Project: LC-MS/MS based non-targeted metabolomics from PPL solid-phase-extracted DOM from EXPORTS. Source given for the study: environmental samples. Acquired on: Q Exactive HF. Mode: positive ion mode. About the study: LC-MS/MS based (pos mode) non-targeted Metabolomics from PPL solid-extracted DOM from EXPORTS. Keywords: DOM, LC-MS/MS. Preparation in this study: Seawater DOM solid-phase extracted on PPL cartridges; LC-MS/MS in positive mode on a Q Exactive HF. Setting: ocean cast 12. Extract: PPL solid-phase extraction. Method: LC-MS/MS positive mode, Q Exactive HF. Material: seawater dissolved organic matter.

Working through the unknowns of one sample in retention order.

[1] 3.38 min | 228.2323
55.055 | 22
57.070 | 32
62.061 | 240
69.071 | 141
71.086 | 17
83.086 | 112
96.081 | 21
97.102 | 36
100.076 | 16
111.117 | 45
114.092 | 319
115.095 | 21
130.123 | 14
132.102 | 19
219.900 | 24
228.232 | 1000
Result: C14H30NO+; most likely C14H29NO as [M+H]+. No structure assigned. A better scan would help confirm this.
Annotated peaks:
  55.055 C4H7+ (loss of C10H23NO)
  57.070 C4H9+ (loss of C10H21NO)
  62.061 C2H8NO+ (loss of C12H22)
  69.071 C5H9+ (loss of C9H21NO)
  71.086 C5H11+ (loss of C9H19NO)
  83.086 C6H11+ (loss of C8H19NO)
  96.081 C6H10N+ (loss of C8H20O)
  97.102 C7H13+ (loss of C7H17NO)
  100.076 C5H10NO+ (loss of C9H20)
  111.117 C8H15+ (loss of C6H15NO)
  114.092 C6H12NO+ (loss of C8H18)
  130.123 C7H16NO+ (loss of C7H14)
  228.232 precursor
Ranked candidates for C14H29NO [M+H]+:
  16% N-dodecylacetamide, CCCCCCCCCCCCNC(C)=O
  8% Tetradecanamide, CCCCCCCCCCCCCC(N)=O
  4% N-dodecan-2-ylacetamide, CCCCCCCCCCC(C)NC(C)=O
  72% none of these

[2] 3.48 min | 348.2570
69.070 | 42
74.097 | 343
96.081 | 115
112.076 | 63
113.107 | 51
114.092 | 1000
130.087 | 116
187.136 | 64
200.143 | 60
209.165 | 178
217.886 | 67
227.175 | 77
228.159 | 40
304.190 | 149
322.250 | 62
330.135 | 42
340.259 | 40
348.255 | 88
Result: By mass alone: 130.087 C6H12NO2+, 114.092 C6H12NO+, 113.107 C6H13N2+, 112.076 C6H10NO+, 96.081 C6H10N+, 74.097 C4H12N+. Tentative formulas, best first: C18H38NO3S+, score 0.42. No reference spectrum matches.

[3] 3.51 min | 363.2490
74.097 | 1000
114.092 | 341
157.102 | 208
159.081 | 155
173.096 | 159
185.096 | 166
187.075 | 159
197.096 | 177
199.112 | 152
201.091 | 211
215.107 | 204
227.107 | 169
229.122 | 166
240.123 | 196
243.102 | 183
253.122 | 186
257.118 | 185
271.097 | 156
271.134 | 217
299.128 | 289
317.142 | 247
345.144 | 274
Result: Ion formula probably C17H35N2O6+. Another ion of the same compound would help confirm this.

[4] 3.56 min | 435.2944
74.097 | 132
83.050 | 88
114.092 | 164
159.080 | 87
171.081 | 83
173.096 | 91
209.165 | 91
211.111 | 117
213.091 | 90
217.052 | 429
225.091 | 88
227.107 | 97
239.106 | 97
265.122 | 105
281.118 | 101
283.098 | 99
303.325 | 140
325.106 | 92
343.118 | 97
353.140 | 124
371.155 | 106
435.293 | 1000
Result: By mass alone: 114.092 C6H12NO+, 83.050 C5H7O+, 74.097 C4H12N+. Formula: undetermined. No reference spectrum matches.

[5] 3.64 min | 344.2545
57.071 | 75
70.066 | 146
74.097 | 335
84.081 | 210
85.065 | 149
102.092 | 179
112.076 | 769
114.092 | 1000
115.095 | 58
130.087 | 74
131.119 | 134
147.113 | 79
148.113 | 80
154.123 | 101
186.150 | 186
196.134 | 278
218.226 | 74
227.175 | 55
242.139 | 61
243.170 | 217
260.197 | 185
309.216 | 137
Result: C17H34N3O4+; most likely C17H33N3O4 as [M+H]+. No structure assigned.
Annotated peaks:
  57.071 C4H9+
  70.066 C4H8N+
  74.097 C4H12N+
  84.081 C5H10N+
  85.065 C5H9O+
  102.092 C5H12NO+
  112.076 C6H10NO+
  114.092 C6H12NO+
  130.087 C6H12NO2+
  131.119 C6H15N2O+
  147.113 C6H15N2O2+ (loss of C11H19NO2)
  148.113 C10H14N+ (loss of C7H20N2O4)
  154.123 C9H16NO+ (loss of C8H18N2O3)
  186.150 C10H20NO2+ (loss of C7H14N2O2)
  196.134 C11H18NO2+ (loss of C6H16N2O2)
  242.139 C12H20NO4+ (loss of C5H14N2)
  243.170 C12H23N2O3+ (loss of C5H11NO)
  260.197 C12H26N3O3+ (loss of C5H8O)

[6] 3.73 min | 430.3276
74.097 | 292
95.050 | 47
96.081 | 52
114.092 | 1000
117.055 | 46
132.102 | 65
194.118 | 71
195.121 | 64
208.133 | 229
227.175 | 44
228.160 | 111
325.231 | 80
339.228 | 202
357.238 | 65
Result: By mass alone: 132.102 C6H14NO2+, 114.092 C6H12NO+, 96.081 C6H10N+, 74.097 C4H12N+. Tentative formulas, best first: C22H44N3O5+, score 0.37. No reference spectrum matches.

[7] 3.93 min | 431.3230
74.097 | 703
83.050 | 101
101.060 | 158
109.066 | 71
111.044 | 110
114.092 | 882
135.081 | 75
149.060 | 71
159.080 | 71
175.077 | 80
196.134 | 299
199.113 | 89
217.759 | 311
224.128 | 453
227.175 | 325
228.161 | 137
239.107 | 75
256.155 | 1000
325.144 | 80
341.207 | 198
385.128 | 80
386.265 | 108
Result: By mass alone: 135.081 C9H11O+, 114.092 C6H12NO+, 111.044 C6H7O2+, 109.066 C7H9O+, 101.060 C5H9O2+, 83.050 C5H7O+, 74.097 C4H12N+. Tentative formulas, best first: C21H43N4O5+, score 0.29. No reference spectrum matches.

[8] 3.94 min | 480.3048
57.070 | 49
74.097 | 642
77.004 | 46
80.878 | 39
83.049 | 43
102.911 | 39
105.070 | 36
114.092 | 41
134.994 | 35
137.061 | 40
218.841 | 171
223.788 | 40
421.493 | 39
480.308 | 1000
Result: C23H43N3NaO6+; most likely C23H43N3O6 as [M+Na]+. No structure assigned. Another ion of the same compound would help confirm this.
Annotated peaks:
  57.070 C4H9+
  74.097 C4H12N+
  83.049 C5H7O+
  105.070 C8H9+
  114.092 C6H12NO+
  137.061 C8H9O2+
  480.308 precursor

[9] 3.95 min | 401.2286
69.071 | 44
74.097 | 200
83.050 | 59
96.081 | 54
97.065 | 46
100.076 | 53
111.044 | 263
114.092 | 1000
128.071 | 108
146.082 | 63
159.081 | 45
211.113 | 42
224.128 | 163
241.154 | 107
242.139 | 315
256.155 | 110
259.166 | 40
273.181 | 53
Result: C19H33N2O7+; most likely C19H32N2O7 as [M+H]+. No structure assigned.
Annotated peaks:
  69.071 C5H9+
  74.097 C4H12N+
  83.050 C5H7O+
  96.081 C6H10N+
  97.065 C6H9O+
  100.076 C5H10NO+
  111.044 C6H7O2+
  114.092 C6H12NO+
  128.071 C6H10NO2+
  146.082 C6H12NO3+
  159.081 C11H11O+
  211.113 C15H15O+ (loss of C4H18N2O6)
  224.128 C12H18NO3+ (loss of C7H15NO4)
  242.139 C12H20NO4+ (loss of C7H13NO3)
  256.155 C13H22NO4+ (loss of C6H11NO3)
  259.166 C12H23N2O4+ (loss of C7H10O3)
  273.181 C13H25N2O4+ (loss of C6H8O3)

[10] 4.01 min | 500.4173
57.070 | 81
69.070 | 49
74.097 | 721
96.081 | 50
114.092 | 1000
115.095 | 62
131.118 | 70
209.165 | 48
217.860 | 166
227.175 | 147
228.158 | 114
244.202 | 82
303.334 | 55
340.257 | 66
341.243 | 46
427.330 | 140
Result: By mass alone: 114.092 C6H12NO+, 74.097 C4H12N+, 57.070 C4H9+. Formula: undetermined. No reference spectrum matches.

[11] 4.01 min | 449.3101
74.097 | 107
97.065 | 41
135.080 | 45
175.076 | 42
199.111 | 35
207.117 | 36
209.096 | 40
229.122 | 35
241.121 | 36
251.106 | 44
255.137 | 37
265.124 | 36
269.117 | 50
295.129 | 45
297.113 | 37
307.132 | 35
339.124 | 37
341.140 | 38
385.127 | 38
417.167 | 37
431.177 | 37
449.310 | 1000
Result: C22H42N4NaO4+; most likely C22H42N4O4 as [M+Na]+. No structure assigned. Another ion of the same compound would help confirm this.
Annotated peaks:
  74.097 C4H12N+
  97.065 C6H9O+
  135.080 C9H11O+
  175.076 C11H11O2+
  199.111 C14H15O+
  207.117 C16H15+
  209.096 C15H13O+
  229.122 C13H15N3O+•
  449.310 precursor

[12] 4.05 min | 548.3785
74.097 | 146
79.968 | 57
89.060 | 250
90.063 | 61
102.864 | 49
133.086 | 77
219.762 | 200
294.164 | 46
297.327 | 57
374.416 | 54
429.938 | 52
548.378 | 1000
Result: Ion formula probably C27H51N5NaO5+. Another ion of the same compound would help confirm this.
Annotated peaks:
  74.097 C4H12N+
  297.327 C19H41N2+
  548.378 precursor

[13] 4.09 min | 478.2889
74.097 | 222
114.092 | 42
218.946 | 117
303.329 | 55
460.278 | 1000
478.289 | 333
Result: Neutral losses: H2O to 460.278. Tentative formulas, best first: C29H40N3OS+, score 0.61. Top candidate: [M+H]+ of C29H39N3OS. If C29H40N3OS+: peaks explained: 460.278 C29H38N3S+, 114.092 C6H12NO+, 74.097 C4H12N+. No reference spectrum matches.

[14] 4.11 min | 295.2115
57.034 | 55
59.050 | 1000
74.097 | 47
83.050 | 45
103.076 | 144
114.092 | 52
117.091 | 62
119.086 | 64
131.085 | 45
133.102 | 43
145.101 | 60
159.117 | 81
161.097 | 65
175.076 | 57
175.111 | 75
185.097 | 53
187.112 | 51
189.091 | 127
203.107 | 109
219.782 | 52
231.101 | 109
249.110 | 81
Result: C14H31O6+; most likely C14H30O6 as [M+H]+. No structure assigned.
Annotated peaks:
  57.034 C3H5O+
  59.050 C3H7O+
  83.050 C5H7O+
  103.076 C5H11O2+ (loss of C9H20O4)
  117.091 C6H13O2+ (loss of C8H18O4)
  119.086 C9H11+ (loss of C5H20O6)
  131.085 C10H11+ (loss of C4H20O6)
  133.102 C10H13+ (loss of C4H18O6)
  145.101 C11H13+ (loss of C3H18O6)
  159.117 C12H15+ (loss of C2H16O6)
  161.097 C11H13O+ (loss of C3H18O5)

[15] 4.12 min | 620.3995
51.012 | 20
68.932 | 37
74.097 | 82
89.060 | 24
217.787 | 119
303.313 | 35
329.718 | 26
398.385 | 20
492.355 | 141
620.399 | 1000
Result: C30H55N5NaO7+; most likely C30H55N5O7 as [M+Na]+. No structure assigned. Another ion of the same compound would help confirm this.
Annotated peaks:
  74.097 C4H12N+
  303.313 C16H39N4O+
  492.355 C26H46N5O4+ (loss of C4H9NaO3)
  620.399 precursor

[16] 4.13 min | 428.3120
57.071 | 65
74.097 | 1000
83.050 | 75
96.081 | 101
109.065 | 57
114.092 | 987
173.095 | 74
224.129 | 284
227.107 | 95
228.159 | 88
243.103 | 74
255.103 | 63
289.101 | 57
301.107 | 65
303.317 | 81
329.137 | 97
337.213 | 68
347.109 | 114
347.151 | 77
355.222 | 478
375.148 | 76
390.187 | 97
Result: Ion formula probably C22H42N3O5+.
Annotated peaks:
  57.071 C4H9+
  74.097 C4H12N+
  83.050 C5H7O+
  96.081 C6H10N+
  109.065 C7H9O+
  114.092 C6H12NO+
  224.129 C12H18NO3+
  227.107 C15H15O2+

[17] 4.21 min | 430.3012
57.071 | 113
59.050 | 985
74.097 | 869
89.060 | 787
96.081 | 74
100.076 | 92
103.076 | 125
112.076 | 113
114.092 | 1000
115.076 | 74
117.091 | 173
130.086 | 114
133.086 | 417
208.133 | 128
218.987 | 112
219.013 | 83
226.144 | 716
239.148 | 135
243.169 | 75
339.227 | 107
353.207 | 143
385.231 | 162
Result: By mass alone: 133.086 C6H13O3+, 130.086 C6H12NO2+, 117.091 C6H13O2+, 115.076 C6H11O2+, 114.092 C6H12NO+, 112.076 C6H10NO+, 103.076 C5H11O2+, 100.076 C5H10NO+, 96.081 C6H10N+, 89.060 C4H9O2+, 74.097 C4H12N+, 57.071 C4H9+. Formula: undetermined. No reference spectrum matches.

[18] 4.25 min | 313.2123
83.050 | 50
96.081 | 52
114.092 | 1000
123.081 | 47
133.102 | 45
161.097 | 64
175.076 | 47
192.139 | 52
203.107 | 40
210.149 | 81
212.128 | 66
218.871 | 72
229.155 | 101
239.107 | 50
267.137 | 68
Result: Ion formula probably C16H29N2O4+.
Annotated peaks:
  83.050 C5H7O+
  96.081 C6H10N+
  114.092 C6H12NO+ (loss of C10H17NO3)
  123.081 C8H11O+ (loss of C8H18N2O3)
  133.102 C10H13+ (loss of C6H16N2O4)
  161.097 C11H13O+ (loss of C5H16N2O3)
  192.139 C12H18NO+ (loss of C4H11NO3)
  203.107 C13H15O2+ (loss of C3H14N2O2)
  210.149 C12H20NO2+ (loss of C4H9NO2)
  212.128 C11H18NO3+ (loss of C5H11NO)
  229.155 C11H21N2O3+ (loss of C5H8O)

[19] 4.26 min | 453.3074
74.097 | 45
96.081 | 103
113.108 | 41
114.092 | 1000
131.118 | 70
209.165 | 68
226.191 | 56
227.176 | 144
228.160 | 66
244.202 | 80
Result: Ion formula probably C23H41N4O5+.
Annotated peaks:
  74.097 C4H12N+
  96.081 C6H10N+
  113.108 C6H13N2+
  114.092 C6H12NO+
  131.118 C6H15N2O+
  209.165 C12H21N2O+
  226.191 C12H24N3O+
  227.176 C12H23N2O2+
  228.160 C12H22NO3+
  244.202 C12H26N3O2+
Ranked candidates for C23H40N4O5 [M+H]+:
  11% CC1CC(=O)N(CCCCCC(=O)NCCCCCC(=O)NCCCCCC(N)=O)C1=O (in silico)
  89% none of these

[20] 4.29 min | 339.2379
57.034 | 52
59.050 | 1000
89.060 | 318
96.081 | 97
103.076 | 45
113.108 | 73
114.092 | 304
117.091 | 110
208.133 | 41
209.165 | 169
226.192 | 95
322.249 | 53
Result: C16H35O7+; most likely C16H34O7 as [M+H]+. No structure assigned.
Annotated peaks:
  57.034 C3H5O+
  59.050 C3H7O+
  89.060 C4H9O2+
  103.076 C5H11O2+
  117.091 C6H13O2+
Ranked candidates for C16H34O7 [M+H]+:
  9% CC(O)COC(C)COC(C)COC(C)COCCOCCO
  9% COCC(O)COC(C)COC(C)COC(C)COC(C)CO
  6% CC(O)COC(C)COC(C)COC(CO)CC(O)CCCO
  76% none of these

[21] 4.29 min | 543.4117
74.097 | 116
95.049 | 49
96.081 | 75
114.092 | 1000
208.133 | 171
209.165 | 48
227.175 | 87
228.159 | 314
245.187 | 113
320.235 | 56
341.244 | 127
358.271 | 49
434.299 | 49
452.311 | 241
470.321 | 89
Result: By mass alone: 114.092 C6H12NO+, 96.081 C6H10N+, 74.097 C4H12N+. Tentative formulas, best first: C28H55N4O6+, score 0.09. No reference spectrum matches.

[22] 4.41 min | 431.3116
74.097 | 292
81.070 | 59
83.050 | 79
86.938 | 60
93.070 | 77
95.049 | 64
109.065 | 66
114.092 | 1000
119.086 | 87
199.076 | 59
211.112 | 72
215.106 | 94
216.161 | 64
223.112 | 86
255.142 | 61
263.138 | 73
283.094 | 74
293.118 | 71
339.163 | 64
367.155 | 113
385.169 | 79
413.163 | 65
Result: Tentatively 6-(pentanoylamino)hexanoic acid, CCCCC(=O)NCCCCCC(=O)O or a related isomer (C11H21NO3, [2M+H]+). Class: Fatty Acyls. Another ion of the same compound would help confirm this.
Annotated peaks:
  74.097 C4H12N+
  81.070 C6H9+
  83.050 C5H7O+
  93.070 C7H9+
  95.049 C6H7O+
  109.065 C7H9O+
  114.092 C6H12NO+
  119.086 C9H11+
  199.076 C13H11O2+
  211.112 C15H15O+
  216.161 C11H22NO3+
  223.112 C16H15O+
